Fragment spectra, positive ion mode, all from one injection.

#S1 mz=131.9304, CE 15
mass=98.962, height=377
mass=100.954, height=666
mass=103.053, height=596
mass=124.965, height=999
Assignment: Likely inorganic or metal-containing ion. This scan alone may not settle the call. RT 13.8 min.

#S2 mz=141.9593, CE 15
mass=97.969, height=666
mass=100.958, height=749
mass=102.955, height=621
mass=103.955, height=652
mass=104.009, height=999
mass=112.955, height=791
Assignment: Likely inorganic or metal-containing ion. RT 13.8 min.

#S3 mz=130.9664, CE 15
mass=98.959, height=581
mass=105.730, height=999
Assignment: Likely inorganic or metal-containing ion. This scan alone may not settle the call. RT 13.9 min.

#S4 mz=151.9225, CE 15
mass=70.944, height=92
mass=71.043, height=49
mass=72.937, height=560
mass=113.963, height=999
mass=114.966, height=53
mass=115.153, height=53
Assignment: Likely inorganic or metal-containing ion. RT 14.0 min.

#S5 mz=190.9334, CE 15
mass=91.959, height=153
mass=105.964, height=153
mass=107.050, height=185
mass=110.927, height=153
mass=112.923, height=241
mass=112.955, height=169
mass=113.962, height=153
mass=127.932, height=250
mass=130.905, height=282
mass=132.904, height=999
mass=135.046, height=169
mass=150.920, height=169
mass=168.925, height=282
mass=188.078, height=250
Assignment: Likely inorganic or metal-containing ion. This scan alone may not settle the call. RT 14.0 min.

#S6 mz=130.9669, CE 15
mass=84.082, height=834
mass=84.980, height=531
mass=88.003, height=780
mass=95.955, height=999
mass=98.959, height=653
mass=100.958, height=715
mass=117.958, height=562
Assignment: Likely inorganic or metal-containing ion. This scan alone may not settle the call. RT 14.0 min.

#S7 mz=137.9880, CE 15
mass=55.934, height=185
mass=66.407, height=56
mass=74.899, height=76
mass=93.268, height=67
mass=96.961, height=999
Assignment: Likely inorganic or metal-containing ion. This scan alone may not settle the call. RT 14.1 min.

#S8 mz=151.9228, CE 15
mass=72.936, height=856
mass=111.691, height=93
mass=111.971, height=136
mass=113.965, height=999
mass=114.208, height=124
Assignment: Likely inorganic or metal-containing ion. This scan alone may not settle the call. RT 14.1 min.

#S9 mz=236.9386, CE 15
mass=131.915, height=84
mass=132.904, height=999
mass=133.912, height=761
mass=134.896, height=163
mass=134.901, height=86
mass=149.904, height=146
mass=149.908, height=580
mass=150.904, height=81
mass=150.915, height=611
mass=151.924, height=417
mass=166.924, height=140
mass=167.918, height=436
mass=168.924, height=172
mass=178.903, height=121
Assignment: Likely inorganic or metal-containing ion. RT 14.1 min.

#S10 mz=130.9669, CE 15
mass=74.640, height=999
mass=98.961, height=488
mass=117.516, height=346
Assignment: Likely inorganic or metal-containing ion. This scan alone may not settle the call. RT 14.2 min.

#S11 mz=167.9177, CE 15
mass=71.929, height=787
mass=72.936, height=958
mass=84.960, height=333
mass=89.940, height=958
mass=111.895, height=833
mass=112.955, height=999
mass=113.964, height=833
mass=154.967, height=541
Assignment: Likely inorganic or metal-containing ion. RT 14.3 min.

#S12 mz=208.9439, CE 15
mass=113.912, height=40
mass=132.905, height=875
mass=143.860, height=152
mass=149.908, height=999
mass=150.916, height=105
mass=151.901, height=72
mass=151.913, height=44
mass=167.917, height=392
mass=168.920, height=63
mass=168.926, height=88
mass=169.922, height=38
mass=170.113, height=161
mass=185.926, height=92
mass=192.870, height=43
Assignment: Likely inorganic or metal-containing ion. RT 14.3 min.

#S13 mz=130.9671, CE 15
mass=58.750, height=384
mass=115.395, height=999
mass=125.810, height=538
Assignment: Likely inorganic or metal-containing ion. This scan alone may not settle the call. RT 14.3 min.

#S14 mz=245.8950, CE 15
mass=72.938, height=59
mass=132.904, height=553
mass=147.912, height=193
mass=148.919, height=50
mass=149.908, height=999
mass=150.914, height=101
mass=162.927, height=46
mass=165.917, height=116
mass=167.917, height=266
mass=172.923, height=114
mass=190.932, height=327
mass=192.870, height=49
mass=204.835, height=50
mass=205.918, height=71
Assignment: Likely inorganic or metal-containing ion. RT 14.4 min.

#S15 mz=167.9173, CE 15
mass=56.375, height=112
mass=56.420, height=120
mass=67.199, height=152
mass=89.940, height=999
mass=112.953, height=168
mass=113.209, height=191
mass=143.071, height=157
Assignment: Likely inorganic or metal-containing ion. This scan alone may not settle the call. RT 14.4 min.

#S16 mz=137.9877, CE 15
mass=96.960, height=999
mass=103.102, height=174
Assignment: Likely inorganic or metal-containing ion. This scan alone may not settle the call. RT 14.6 min.

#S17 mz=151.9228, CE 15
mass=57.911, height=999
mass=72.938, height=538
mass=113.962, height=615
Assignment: Likely inorganic or metal-containing ion. This scan alone may not settle the call. RT 14.7 min.

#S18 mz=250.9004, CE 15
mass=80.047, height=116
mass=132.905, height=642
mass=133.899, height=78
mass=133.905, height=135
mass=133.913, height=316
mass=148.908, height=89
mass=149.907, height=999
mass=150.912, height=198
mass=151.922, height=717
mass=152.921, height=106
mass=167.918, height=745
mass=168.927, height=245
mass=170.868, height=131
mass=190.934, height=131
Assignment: Likely inorganic or metal-containing ion. RT 14.8 min.

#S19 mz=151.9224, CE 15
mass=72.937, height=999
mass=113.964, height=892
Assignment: Likely inorganic or metal-containing ion. This scan alone may not settle the call. RT 14.8 min.

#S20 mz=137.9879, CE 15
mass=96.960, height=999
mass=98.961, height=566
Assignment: Likely inorganic or metal-containing ion. This scan alone may not settle the call. RT 14.9 min.

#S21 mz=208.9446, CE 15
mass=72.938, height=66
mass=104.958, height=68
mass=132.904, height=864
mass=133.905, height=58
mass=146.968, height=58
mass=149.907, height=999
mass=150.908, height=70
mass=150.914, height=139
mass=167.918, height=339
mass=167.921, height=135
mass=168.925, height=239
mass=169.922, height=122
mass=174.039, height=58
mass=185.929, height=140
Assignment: Likely inorganic or metal-containing ion. RT 15.0 min.

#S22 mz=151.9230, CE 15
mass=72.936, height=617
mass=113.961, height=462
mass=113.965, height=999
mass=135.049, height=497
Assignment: Likely inorganic or metal-containing ion. This scan alone may not settle the call. RT 15.0 min.

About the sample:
Acquired on: Waters SYNAPT G2-S
